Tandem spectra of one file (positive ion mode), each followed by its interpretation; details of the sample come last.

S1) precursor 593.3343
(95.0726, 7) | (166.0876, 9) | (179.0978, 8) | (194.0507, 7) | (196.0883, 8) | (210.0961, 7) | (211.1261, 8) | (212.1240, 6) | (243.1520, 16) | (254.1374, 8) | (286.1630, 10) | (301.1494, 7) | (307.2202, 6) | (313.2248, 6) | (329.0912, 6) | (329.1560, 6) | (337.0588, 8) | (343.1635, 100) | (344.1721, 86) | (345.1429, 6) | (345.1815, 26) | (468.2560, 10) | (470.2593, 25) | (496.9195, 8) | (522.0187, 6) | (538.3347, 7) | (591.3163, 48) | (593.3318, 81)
Likely formula C33H44N4O6 ([M+H]+, ion C33H45N4O6+). Likely class: Tetrapyrroles and derivatives. This scan alone may not settle the call. Confidence 0.81. Retention 4.0 min.
Ranked candidates for C33H44N4O6 [M+H]+: CCC1=C(C)C(=O)NC1CC1=NC(=Cc2[nH]c(CC3NC(=O)C(CC)C3C)c(C)c2CCC(=O)O)C(CCC(=O)O)=C1C (in silico), p=10%; CCC=C(C)C(Cc1[nH]c(C=C2N=C(CC3NC(=O)C(C)=C3CC)C(C)=C2CCC(=O)O)c(CCC(=O)O)c1C)NC=O, p=3%; not listed, p=87%
Annotated peaks: 210.0961: C7H16NO6+; 212.1240: C6H18N3O5+; 254.1374: C13H20NO4+; 301.1494: C12H21N4O5+; 307.2202: C14H31N2O5+; 343.1635: C19H23N2O4+; 344.1721: C19H24N2O4+•; 345.1429: C18H21N2O5+; 345.1815: C19H25N2O4+; 593.3318: C33H45N4O6+ precursor

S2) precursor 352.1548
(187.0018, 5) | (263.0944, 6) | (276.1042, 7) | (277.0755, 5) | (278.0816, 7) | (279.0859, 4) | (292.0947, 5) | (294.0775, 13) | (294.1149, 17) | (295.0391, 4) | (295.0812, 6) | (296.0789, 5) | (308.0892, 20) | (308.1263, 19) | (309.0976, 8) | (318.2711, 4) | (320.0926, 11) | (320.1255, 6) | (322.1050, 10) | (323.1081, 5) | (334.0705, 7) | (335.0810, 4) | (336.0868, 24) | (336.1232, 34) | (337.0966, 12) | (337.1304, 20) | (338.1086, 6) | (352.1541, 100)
Composition C21H22NO4+; not identified further. Retention 3.8 min.

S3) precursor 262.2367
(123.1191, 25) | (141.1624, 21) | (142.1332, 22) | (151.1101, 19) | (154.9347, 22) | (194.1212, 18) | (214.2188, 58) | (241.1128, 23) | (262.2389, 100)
Tentative composition C14H32NO3+. This scan alone may not settle the call. Retention 4.4 min.

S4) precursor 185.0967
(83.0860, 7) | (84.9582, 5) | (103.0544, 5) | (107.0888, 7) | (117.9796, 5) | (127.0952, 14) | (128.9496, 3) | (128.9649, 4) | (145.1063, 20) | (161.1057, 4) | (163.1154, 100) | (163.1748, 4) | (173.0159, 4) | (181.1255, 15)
Tentative composition C8H18NaOS+. This ion alone may not settle the call. Some main peaks are unassigned, so the spectrum may be mixed. Retention 4.1 min.

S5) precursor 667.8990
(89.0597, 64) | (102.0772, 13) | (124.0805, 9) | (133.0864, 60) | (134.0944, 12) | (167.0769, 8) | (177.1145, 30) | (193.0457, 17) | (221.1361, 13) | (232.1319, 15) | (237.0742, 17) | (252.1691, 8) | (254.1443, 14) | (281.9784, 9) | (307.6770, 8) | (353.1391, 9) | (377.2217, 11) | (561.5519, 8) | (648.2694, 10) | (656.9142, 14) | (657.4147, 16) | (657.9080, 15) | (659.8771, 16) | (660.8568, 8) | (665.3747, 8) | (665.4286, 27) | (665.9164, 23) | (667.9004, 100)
By mass alone: 133.0864 C6H13O3+, 89.0597 C4H9O2+. Retention 3.8 min.

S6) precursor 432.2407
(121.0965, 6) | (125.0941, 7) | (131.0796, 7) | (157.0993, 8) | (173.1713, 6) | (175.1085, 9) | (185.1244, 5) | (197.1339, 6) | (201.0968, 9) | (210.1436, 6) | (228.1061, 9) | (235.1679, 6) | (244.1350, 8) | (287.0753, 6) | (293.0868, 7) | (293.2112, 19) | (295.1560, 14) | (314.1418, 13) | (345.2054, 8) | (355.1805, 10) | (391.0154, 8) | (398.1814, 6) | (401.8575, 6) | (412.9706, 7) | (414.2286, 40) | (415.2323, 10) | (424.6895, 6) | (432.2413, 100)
Precursor loses H2O to 414.2286. By mass alone: 121.0965 C4H13N2O2+. Retention 4.3 min.

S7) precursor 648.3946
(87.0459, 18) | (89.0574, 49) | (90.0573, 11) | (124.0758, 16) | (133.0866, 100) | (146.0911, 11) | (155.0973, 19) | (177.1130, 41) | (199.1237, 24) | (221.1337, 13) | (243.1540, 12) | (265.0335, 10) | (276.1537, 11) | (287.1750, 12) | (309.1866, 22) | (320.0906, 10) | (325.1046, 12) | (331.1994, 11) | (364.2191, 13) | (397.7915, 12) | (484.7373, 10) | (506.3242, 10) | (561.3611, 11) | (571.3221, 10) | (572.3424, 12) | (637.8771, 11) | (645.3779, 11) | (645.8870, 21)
Tentative composition C32H58NO12+. This scan alone may not settle the call. Retention 3.8 min.

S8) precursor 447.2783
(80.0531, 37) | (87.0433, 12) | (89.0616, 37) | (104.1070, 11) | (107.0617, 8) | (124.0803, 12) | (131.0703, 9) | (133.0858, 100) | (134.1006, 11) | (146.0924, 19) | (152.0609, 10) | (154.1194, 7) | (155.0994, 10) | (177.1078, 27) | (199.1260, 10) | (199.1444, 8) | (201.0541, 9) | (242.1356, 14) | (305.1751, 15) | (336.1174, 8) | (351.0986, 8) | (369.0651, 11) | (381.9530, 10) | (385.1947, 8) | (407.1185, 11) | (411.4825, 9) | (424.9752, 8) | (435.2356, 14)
By mass alone: 131.0703 C6H11O3+, 104.1070 C5H14NO+, 87.0433 C4H7O2+. Retention 3.9 min.

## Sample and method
Organism: Homo sapiens
MS platform: maXis
Study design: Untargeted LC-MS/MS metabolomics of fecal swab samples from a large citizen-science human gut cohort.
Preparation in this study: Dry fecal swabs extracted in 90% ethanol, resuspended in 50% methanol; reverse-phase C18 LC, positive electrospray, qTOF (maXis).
This injection: extract: 90% ethanol, resuspended in 50% methanol; material: feces; clinical group: healthy
Dataset: AmericanGut3K dataset
Tags: Fecal
Accession: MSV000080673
